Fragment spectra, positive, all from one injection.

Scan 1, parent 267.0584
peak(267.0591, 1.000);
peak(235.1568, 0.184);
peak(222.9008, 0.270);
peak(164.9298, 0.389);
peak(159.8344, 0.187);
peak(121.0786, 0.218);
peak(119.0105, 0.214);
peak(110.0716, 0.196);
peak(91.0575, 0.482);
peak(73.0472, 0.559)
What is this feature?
Composition C9H12N2NaO6+; not identified further. This ion alone may not settle the call. RT 61 s.

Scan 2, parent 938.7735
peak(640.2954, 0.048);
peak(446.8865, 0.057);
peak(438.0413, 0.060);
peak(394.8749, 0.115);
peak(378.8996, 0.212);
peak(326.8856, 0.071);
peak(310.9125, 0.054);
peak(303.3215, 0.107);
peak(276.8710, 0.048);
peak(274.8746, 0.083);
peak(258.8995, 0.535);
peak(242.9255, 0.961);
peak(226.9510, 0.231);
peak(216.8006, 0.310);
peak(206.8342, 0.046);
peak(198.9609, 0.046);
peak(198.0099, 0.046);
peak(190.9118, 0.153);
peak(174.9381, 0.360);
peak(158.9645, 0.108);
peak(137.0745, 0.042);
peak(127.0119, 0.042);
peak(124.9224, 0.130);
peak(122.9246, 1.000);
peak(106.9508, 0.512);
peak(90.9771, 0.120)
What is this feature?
Reads as salt cluster ion (C13H13O26Na12K2+). (p = 0.73). RT 53 s.

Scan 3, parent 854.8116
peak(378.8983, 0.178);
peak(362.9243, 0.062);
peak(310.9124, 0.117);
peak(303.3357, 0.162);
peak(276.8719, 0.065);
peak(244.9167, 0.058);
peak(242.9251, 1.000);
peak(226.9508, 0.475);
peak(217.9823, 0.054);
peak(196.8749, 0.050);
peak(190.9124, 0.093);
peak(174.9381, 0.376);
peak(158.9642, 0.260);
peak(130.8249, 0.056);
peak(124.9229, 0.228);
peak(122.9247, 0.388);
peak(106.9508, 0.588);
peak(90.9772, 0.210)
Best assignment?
Reads as salt cluster ion (C12H12O24Na12K+). (p = 0.93). RT 53 s.

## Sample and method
Species: Escherichia coli
MS platform: Q Exactive HF
Preparation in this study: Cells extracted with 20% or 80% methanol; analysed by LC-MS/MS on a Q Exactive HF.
Extract: 20% methanol
Genotype: wild type
Strain: BW25113
Data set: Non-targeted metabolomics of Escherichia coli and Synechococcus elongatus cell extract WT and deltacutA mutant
